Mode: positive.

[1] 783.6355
strong (>30%): 183.9908 [C7H5O4P+•] 723.4585
medium (5-30%): 599.4551 [C33H64N2O5P+] 724.4781 765.5743
weak (<5%): 600.4415
ID: C45H88N2O6P+; most likely C45H87N2O6P as [M+H]+. No structure assigned. Class: Sphingolipids. A better scan would help confirm this. Estimated probability 0.88. RT = 1241 s

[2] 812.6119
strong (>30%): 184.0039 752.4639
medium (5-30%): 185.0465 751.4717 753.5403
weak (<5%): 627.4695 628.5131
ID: Tentative composition C46H87NO8P+. A better scan would help confirm this. RT = 1254 s

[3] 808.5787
strong (>30%): 146.9817 [C2H5NaO4P+] 625.5162 749.5082 [C41H75NaO8P+] 808.5820 [precursor]
medium (5-30%): 184.0732 603.5345 [C39H71O4+]
weak (<5%): 465.2372
ID: Tentative composition C44H84NNaO8P+. Class: Glycerophospholipids. Estimated probability 0.64. RT = 1258 s

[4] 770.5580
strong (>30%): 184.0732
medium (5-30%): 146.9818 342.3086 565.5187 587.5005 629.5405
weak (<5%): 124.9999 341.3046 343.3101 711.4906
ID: Tentative composition C43H79NO8P+. The selected precursor is its M+2 isotope peak. Estimated probability 0.63. RT = 1264 s

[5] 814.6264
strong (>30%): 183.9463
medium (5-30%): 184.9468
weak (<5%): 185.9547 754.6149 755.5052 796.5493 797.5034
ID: Tentative composition C46H89NO8P+. A better scan would help confirm this. Some main peaks are unassigned, so the spectrum may be mixed. RT = 1267 s

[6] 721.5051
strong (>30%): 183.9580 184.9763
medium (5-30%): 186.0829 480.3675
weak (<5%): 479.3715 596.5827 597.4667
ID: Tentative composition C38H73O12+. A better scan would help confirm this. Some main peaks are unassigned, so the spectrum may be mixed. RT = 1273 s

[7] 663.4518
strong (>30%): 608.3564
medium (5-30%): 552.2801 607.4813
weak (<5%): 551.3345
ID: Ion formula C42H64O4P+; adduct and structure open. A better scan would help confirm this. Some main peaks are unassigned, so the spectrum may be mixed. RT = 1274 s

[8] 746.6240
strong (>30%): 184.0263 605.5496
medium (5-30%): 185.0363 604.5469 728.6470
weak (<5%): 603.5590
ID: Tentative composition C42H86N2O6P+. The selected precursor is its M+1 isotope peak. RT = 1275 s

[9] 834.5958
strong (>30%): 146.9817 [C2H5NaO4P+] 629.5505 [C41H73O4+] 651.5317
medium (5-30%): 184.0732 491.2535 [C25H41NaO6P+] 775.5250 [C43H77NaO8P+] 834.5967 [precursor]
weak (<5%): 469.2688
ID: Tentative composition C46H86NNaO8P+. Class: Glycerophospholipids. Estimated probability 0.59. RT = 1278 s

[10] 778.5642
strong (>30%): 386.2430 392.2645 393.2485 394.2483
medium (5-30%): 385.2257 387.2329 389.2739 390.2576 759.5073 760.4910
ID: Tentative composition C45H79NO7P+. The selected precursor is its M+2 isotope peak. RT = 1286 s

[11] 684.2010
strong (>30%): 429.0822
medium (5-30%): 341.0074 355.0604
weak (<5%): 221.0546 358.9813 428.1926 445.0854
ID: Likely siloxane background ion. A better scan would help confirm this. Estimated probability 0.93. RT = 1290 s

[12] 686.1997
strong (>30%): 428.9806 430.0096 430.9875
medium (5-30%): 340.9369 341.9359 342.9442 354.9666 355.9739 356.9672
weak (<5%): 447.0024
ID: Likely siloxane background ion. A better scan would help confirm this. Estimated probability 0.93. RT = 1290 s

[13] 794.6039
strong (>30%): 184.0304 734.5173 735.5334 [C43H76O7P+]
medium (5-30%): 526.3156
weak (<5%): 508.3148 610.6030 611.5275 653.5497
ID: Tentative composition C46H85NO7P+. Class: Glycerophospholipids. Estimated probability 0.68. RT = 1292 s

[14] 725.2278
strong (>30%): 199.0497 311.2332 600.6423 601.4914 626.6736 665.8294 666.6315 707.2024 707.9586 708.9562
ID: Tentative composition C33H41O18+. A better scan would help confirm this. Some main peaks are unassigned, so the spectrum may be mixed. RT = 1294 s

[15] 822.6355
strong (>30%): 183.9916 [C7H5O4P+•] 763.4745
medium (5-30%): 639.5890
weak (<5%): 762.6937
ID: Tentative composition C48H89NO7P+. A better scan would help confirm this. Estimated probability 0.73. RT = 1302 s

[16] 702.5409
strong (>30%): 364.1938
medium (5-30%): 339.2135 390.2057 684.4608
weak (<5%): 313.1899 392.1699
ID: Ion formula C39H77NO7P+; adduct and structure open. A better scan would help confirm this. RT = 1305 s

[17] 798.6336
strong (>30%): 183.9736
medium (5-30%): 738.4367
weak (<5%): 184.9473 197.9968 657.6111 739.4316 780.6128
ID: Tentative composition C46H89NO7P+. A better scan would help confirm this. Some main peaks are unassigned, so the spectrum may be mixed. RT = 1315 s

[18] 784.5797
strong (>30%): 146.9816 [C2H5NaO4P+] 579.5340 [C37H71O4+] 601.5163
medium (5-30%): 184.0731 441.2376 [C21H39NaO6P+] 725.5081 [C39H75NaO8P+] 784.5818 [precursor]
weak (<5%): 95.0851 239.2367 469.2681
ID: Tentative composition C42H84NNaO8P+. Class: Glycerophospholipids. Estimated probability 0.63. RT = 1315 s

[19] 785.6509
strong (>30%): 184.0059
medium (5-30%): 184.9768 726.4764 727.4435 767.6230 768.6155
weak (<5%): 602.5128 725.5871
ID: Tentative composition C45H90N2O6P+. A better scan would help confirm this. RT = 1317 s

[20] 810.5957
strong (>30%): 146.9817 [C2H5NaO4P+] 184.0731 605.5504 [C39H73O4+] 627.5309 [C39H72NaO4+]
medium (5-30%): 626.5751 751.5229 [C41H77NaO8P+] 810.5967 [precursor]
weak (<5%): 467.2531 [C23H41NaO6P+] 625.5712 750.5672
ID: Ion formula C44H86NNaO8P+; adduct and structure open. A better scan would help confirm this. Estimated probability 0.92. RT = 1317 s

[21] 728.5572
strong (>30%): 392.2562 [C19H39NO5P+]
medium (5-30%): 337.2566 710.5056
weak (<5%): 390.2803
ID: Tentative composition C41H79NO7P+. Class: Glycerophospholipids. A better scan would help confirm this. Estimated probability 0.79. RT = 1322 s

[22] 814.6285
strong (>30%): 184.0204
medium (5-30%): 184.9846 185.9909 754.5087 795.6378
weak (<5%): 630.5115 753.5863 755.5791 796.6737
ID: Tentative composition C46H89NO8P+. A better scan would help confirm this. RT = 1326 s

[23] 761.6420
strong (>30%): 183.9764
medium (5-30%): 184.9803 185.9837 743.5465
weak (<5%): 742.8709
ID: Tentative composition C43H88N2O6P+. The selected precursor is its M+2 isotope peak. RT = 1330 s

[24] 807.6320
strong (>30%): 624.5688 748.5616 [C42H80NNaO6P+]
medium (5-30%): 146.9817 [C2H5NaO4P+] 625.5721
weak (<5%): 584.5764 602.5876 749.5670 807.6349 [precursor]
ID: Tentatively the lipid SM 40:2;O2 (C45H89N2O6P, [M+Na]+). Estimated probability 0.51. RT = 1332 s

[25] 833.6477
strong (>30%): 650.5833
medium (5-30%): 146.9816 [C2H5NaO4P+] 774.5765 [C44H82NNaO6P+]
weak (<5%): 610.5914
ID: C47H91N2NaO6P+; most likely C47H91N2O6P as [M+Na]+. No structure assigned. Class: Sphingolipids. Estimated probability 0.82. RT = 1338 s

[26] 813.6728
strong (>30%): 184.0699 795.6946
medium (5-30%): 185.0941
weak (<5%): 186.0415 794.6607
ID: Tentative composition C47H92N2O6P+. The selected precursor is its M+2 isotope peak. RT = 1342 s

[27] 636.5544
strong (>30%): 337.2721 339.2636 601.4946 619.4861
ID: Tentative composition C39H74NO5+. A better scan would help confirm this. Some main peaks are unassigned, so the spectrum may be mixed. RT = 1343 s

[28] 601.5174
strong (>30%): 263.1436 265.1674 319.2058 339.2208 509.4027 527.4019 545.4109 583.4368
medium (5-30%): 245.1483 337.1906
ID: Tentative composition C39H69O4+. Some main peaks are unassigned, so the spectrum may be mixed. RT = 1344 s

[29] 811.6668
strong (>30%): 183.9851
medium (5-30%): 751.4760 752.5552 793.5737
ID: Ion formula C47H92N2O6P+; adduct and structure open. A better scan would help confirm this. Some main peaks are unassigned, so the spectrum may be mixed. RT = 1347 s

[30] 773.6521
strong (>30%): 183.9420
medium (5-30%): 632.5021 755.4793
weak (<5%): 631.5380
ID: Tentative composition C44H90N2O6P+. A better scan would help confirm this. Some main peaks are unassigned, so the spectrum may be mixed. RT = 1348 s

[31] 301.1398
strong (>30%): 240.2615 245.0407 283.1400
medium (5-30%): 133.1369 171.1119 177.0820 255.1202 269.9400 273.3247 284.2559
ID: Ion formula C16H22NaO4+; adduct and structure open. This ion alone may not settle the call. RT = 1348 s

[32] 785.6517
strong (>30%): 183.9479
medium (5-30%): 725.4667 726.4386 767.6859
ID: Tentative composition C45H90N2O6P+. Some main peaks are unassigned, so the spectrum may be mixed. RT = 1350 s

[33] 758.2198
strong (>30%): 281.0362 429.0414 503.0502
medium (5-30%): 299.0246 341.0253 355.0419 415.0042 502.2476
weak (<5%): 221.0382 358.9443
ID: Likely siloxane background ion. A better scan would help confirm this. Estimated probability 0.93. RT = 1353 s

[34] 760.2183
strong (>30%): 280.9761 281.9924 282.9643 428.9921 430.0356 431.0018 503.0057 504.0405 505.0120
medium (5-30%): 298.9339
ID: Likely siloxane background ion. A better scan would help confirm this. Estimated probability 0.93. RT = 1354 s

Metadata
Source: Homo sapiens
Mass spectrometer: LTQ Velos ETD
Study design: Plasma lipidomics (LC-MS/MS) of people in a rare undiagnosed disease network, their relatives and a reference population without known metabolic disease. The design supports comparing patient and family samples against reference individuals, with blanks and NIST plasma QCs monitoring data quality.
Material: blood plasma
Clinical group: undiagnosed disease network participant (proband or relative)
Method: LC-MS/MS lipidomics positive mode
Dataset: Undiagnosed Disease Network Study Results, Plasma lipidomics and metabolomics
